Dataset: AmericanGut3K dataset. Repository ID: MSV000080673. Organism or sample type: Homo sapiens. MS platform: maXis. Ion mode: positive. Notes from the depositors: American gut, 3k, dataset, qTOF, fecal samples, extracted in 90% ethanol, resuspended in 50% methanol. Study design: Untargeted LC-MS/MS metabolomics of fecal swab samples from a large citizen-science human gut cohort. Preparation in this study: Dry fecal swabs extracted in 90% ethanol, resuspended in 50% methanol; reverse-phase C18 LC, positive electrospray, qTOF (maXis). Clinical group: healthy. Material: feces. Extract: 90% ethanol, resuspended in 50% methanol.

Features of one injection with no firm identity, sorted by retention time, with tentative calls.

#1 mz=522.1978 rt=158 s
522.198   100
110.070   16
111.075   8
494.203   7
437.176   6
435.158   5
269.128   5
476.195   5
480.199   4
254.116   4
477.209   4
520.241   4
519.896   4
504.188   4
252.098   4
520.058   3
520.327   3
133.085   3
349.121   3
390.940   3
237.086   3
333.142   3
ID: Precursor loses H2O to 504.188, CO to 494.203.

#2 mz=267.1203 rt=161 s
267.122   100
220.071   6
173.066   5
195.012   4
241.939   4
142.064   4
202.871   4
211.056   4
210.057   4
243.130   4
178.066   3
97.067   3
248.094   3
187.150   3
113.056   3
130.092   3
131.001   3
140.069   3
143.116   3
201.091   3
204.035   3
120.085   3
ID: Ion formula C12H20NaO5+; adduct and structure open. This ion alone may not settle the call.

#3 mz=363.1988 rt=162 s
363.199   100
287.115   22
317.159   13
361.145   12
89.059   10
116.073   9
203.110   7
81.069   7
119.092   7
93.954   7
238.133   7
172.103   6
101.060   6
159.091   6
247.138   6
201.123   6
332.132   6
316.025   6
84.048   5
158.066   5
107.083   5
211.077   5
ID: Ion formula C15H32NaO8+; adduct and structure open. This ion alone may not settle the call.
